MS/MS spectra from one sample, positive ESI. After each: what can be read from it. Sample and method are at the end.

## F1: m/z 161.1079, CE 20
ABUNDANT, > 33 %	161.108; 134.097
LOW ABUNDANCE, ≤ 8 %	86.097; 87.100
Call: Losses from the precursor: HCN to 134.097. C10H13N2+; most likely C10H12N2 as [M+H]+. No structure assigned. This scan alone may not settle the call.

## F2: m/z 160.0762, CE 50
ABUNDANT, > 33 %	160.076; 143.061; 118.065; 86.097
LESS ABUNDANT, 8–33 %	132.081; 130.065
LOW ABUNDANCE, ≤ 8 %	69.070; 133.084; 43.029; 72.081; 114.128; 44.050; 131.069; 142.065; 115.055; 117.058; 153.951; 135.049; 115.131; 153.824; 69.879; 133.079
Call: Losses from the precursor: CO to 132.081, CH2O to 130.065, C2H2O to 118.065. C10H10NO+; most likely C10H9NO as [M+H]+. No structure assigned.

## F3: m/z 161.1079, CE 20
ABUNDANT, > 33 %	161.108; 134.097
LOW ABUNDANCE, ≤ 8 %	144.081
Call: Losses from the precursor: HCN to 134.097. C10H13N2+; most likely C10H12N2 as [M+H]+. No structure assigned. This scan alone may not settle the call.

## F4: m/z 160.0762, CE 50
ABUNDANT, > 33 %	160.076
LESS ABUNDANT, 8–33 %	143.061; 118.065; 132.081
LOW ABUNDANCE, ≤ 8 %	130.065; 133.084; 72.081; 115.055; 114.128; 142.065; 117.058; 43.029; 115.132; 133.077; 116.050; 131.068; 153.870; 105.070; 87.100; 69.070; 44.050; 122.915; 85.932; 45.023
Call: Losses from the precursor: CO to 132.081, CH2O to 130.065, C2H2O to 118.065, CH3NO to 115.055. C10H10NO+; most likely C10H9NO as [M+H]+. No structure assigned.
Chance of each structure for C10H9NO [M+H]+: Indole-3-acetaldehyde, O=CCc1c[nH]c2ccccc12, p=0.46; something else, p=0.54

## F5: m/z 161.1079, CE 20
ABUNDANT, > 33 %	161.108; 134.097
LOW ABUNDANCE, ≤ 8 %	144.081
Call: Losses from the precursor: HCN to 134.097. C10H13N2+; most likely C10H12N2 as [M+H]+. No structure assigned. This scan alone may not settle the call.

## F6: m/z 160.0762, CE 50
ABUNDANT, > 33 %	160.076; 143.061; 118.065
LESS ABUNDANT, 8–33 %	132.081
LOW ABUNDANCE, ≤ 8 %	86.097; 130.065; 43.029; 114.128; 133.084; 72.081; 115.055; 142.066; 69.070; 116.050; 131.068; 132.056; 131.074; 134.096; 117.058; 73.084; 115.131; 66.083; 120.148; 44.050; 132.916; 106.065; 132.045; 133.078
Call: Losses from the precursor: CO to 132.081, CH2O to 130.065, C2H2O to 118.065. C10H10NO+; most likely C10H9NO as [M+H]+. No structure assigned.
Chance of each structure for C10H9NO [M+H]+: Indole-3-acetaldehyde, O=CCc1c[nH]c2ccccc12, p=0.47; something else, p=0.53

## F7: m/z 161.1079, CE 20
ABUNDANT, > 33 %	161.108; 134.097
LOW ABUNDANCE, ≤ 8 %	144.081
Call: Losses from the precursor: HCN to 134.097. C10H13N2+; most likely C10H12N2 as [M+H]+. No structure assigned. This scan alone may not settle the call.

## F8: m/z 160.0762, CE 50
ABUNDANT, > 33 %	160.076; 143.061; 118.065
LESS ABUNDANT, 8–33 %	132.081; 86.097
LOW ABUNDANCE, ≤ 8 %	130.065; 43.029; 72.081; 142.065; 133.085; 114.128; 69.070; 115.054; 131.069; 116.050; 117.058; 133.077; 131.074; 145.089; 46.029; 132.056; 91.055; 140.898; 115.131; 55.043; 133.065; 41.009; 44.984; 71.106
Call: Losses from the precursor: CO to 132.081, CH2O to 130.065, C2H2O to 118.065. C10H10NO+; most likely C10H9NO as [M+H]+. No structure assigned.

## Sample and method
Organism: Bacteroides uniformis
Acquired on: Thermo Orbitrap Exploris 480
Sample: medium: tryptic soy broth; strain: strain A1; material: culture supernatant; chromatography: Reversed phase; CORTECS UPLC T3 (50 x 2.1mm, 1.6um); sample source: Human gut bacteria; condition: MECFS
Project: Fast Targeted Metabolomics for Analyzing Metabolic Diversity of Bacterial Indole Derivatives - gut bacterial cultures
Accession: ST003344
